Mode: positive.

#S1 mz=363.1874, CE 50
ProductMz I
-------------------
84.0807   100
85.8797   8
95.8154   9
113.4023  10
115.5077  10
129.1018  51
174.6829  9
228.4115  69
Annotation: C14H27N4O7+; most likely C14H26N4O7 as [M+H]+. No structure assigned. (p = 0.96). RT 15.2 min.
Annotated peaks: m/z 129.1018 C6H13N2O+; m/z 84.0807 C5H10N+

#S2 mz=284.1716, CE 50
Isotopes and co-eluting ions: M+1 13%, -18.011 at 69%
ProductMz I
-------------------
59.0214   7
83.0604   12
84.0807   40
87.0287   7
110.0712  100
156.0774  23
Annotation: Likely lysylhistidine, NCCCCC(N)C(=O)NC(Cc1cnc[nH]1)C(=O)O or a close isomer (C12H21N5O3, [M+H]+). (p = 0.71). RT 15.2 min.
Candidates for C12H21N5O3 [M+H]+, with the chance of each: lysylhistidine, NCCCCC(N)C(=O)NC(Cc1cnc[nH]1)C(=O)O, p=0.71; other, p=0.29
Annotated peaks: m/z 156.0774 C6H10N3O2+; m/z 110.0712 C5H8N3+; m/z 84.0807 C5H10N+; m/z 83.0604 C4H7N2+

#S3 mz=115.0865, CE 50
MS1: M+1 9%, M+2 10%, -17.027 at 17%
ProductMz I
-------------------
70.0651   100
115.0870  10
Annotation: Ion formula C5H11N2O+; adduct and structure open. Likely class: Carboxylic acids and derivatives. (p = 1.00). RT 15.2 min.
Candidates, with the chance of each: Ornithine, NCCCC(N)C(=O)O as [M+H-H2O]+, p=0.30; prolinamide, NC(=O)C1CCCN1 as [M+H]+, p=0.06; 3-aminopiperidin-2-one, NC1CCCNC1=O as [M+H]+, p=0.03; other, p=0.61
Annotated peaks: m/z 115.0870 C5H11N2O+ precursor; m/z 70.0651 C4H8N+ (CH3NO lost)

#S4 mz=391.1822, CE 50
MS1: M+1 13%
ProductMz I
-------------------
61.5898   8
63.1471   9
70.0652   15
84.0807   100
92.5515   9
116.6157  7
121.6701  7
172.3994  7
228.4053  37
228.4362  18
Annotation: C15H27N4O8+; most likely C15H26N4O8 as [M+H]+. No structure assigned. This scan alone may not settle the call. (p = 0.93). RT 15.2 min.
Candidates for C15H26N4O8 [M+H]+, with the chance of each: alanyl-gamma-glutamyl-meso-diaminopimelic acid, CC(N)C(=O)NC(CCC(=O)NC(CCCC(N)C(=O)O)C(=O)O)C(=O)O, p=0.07; CC(N)C(=O)NC(CCC(=O)O)C(=O)NC(CCCC(N)C(=O)O)C(=O)O, p=0.03; other, p=0.90
Annotated peaks: m/z 84.0807 C5H10N+; m/z 70.0652 C4H8N+

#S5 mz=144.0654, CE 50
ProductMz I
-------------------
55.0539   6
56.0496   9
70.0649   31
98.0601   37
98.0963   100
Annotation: C6H10NO3+; most likely C6H9NO3 as [M+H]+. No structure assigned. Much of the strong signal is not assigned to this ion. The spectrum may be mixed. RT 15.3 min.

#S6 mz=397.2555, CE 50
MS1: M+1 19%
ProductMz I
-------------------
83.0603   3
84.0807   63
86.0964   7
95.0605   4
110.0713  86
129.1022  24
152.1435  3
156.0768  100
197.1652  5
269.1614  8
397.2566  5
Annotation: Tentatively CC(C)CC(NC(=O)C(Cc1cnc[nH]1)NC(=O)C(N)CCCCN)C(=O)O or a related isomer (C18H32N6O4, [M+H]+). (p = 0.53). RT 15.3 min.
Annotated peaks: m/z 397.2566 C18H33N6O4+ precursor; m/z 269.1614 C12H21N4O3+; m/z 197.1652 C11H21N2O+; m/z 156.0768 C6H10N3O2+; m/z 129.1022 C6H13N2O+; m/z 110.0713 C5H8N3+; m/z 95.0605 C5H7N2+; m/z 86.0964 C5H12N+; m/z 84.0807 C5H10N+

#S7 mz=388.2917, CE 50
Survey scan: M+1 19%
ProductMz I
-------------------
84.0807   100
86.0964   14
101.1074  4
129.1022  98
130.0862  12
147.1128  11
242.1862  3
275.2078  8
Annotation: C18H38N5O4+; most likely C18H37N5O4 as [M+H]+. No structure assigned. (p = 0.99). RT 15.3 min.
Candidates for C18H37N5O4 [M+H]+, with the chance of each: lysylleucyllysine, CC(C)CC(NC(=O)C(N)CCCCN)C(=O)NC(CCCCN)C(=O)O, p=0.13; leucyllysyllysine, CC(C)CC(N)C(=O)NC(CCCCN)C(=O)NC(CCCCN)C(=O)O, p=0.04; lysylisoleucyllysine, CCC(C)C(NC(=O)C(N)CCCCN)C(=O)NC(CCCCN)C(=O)O, p=0.04; other, p=0.79
Annotated peaks: m/z 275.2078 C12H27N4O3+; m/z 147.1128 C6H15N2O2+; m/z 130.0862 C6H12NO2+; m/z 129.1022 C6H13N2O+; m/z 86.0964 C5H12N+; m/z 84.0807 C5H10N+

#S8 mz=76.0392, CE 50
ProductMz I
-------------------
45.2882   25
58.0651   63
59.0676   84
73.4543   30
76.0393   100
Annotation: Best ion formula, uncertain: C2H6NO2+. Much of the strong signal is not assigned to this ion. RT 15.3 min.

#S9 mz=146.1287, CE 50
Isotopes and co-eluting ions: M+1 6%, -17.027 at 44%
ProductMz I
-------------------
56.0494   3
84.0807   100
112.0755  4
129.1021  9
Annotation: Tentatively Lysinamide, NCCCCC(N)C(N)=O (C6H15N3O, [M+H]+). Likely class: Carboxylic acids and derivatives. (p = 0.67). RT 15.3 min.
Candidates for C6H15N3O [M+H]+, with the chance of each: Lysinamide, NCCCCC(N)C(N)=O, p=0.67; other, p=0.33
Annotated peaks: m/z 129.1021 C6H13N2O+ (NH3 lost); m/z 84.0807 C5H10N+ (CH6N2O lost)

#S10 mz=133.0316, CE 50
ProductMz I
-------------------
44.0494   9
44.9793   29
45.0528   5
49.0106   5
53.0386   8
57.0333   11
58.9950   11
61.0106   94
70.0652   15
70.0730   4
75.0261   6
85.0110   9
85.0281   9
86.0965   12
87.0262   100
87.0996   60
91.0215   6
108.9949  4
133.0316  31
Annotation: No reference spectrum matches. No formula scored well. Precursor loses CH2O2 to 87.0262. Fragments with one fitting formula: 85.0281 C4H5O2+, 57.0333 C3H5O+, 53.0386 C4H5+. The spectrum may be mixed. RT 15.3 min.

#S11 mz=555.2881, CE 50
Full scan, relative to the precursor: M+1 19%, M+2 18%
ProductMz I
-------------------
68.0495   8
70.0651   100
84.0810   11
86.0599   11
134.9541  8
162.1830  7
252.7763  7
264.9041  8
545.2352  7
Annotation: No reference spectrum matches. Tentative formulas, best first: C31H43N2O5S+ 0.51. Under C31H43N2O5S+: main product ions: 86.0599 C4H8NO+, 84.0810 C5H10N+, 70.0651 C4H8N+, 68.0495 C4H6N+. RT 15.3 min.

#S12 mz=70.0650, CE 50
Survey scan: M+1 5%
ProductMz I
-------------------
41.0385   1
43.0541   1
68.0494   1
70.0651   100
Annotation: Ion formula C4H8N+; adduct and structure open. (p = 0.99). RT 15.3 min.
Annotated peaks: m/z 70.0651 C4H8N+ precursor; m/z 43.0541 C3H7+ (HCN lost); m/z 41.0385 C3H5+ (CH3N lost)

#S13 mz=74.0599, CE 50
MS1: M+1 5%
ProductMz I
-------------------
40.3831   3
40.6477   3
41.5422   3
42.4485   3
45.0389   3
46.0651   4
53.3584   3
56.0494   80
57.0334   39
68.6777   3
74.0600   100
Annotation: C3H8NO+; most likely C3H7NO as [M+H]+. No structure assigned. (p = 0.89). RT 15.3 min.
Candidates for C3H7NO [M+H]+, with the chance of each: Aminoacetone, CC(=O)CN, p=0.39; Propanamide, CCC(N)=O, p=0.09; 2-aminoprop-2-en-1-ol, C=C(N)CO, p=0.03; other, p=0.49
Annotated peaks: m/z 74.0600 C3H8NO+ precursor; m/z 57.0334 C3H5O+ (NH3 lost); m/z 56.0494 C3H6N+ (H2O lost); m/z 46.0651 C2H8N+ (CO lost)

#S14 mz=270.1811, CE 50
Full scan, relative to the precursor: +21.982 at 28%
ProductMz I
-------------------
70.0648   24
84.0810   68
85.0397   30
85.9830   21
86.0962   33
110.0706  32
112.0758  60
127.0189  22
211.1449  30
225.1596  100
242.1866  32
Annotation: Best ion formula, uncertain: C13H24N3O3+. (p = 0.58). RT 15.3 min.
Annotated peaks: m/z 242.1866 C12H24N3O2+ (CO lost); m/z 225.1596 C12H21N2O2+ (CH3NO lost); m/z 211.1449 C11H19N2O2+ (C2H5NO lost); m/z 112.0758 C6H10NO+; m/z 110.0706 C5H8N3+; m/z 86.0962 C5H12N+; m/z 85.0397 C3H5N2O+; m/z 84.0810 C5H10N+; m/z 70.0648 C4H8N+

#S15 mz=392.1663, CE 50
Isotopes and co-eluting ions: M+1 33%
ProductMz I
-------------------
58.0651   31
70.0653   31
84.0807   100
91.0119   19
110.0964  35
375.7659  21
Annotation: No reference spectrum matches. Tentative formulas, best first: C15H26N3O9+ 0.87. Top candidate: [M+H]+ of C15H25N3O9. Under C15H26N3O9+: fragment formulas: 110.0964 C7H12N+, 84.0807 C5H10N+, 70.0653 C4H8N+, 58.0651 C3H8N+. RT 15.3 min.

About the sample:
Organism or sample type: Escherichia coli
MS platform: Thermo Orbitrap Exploris 240
Time: 2 h
Material: culture supernatant
Strain: clinical isolate
Dose: 4x MIC
Dataset: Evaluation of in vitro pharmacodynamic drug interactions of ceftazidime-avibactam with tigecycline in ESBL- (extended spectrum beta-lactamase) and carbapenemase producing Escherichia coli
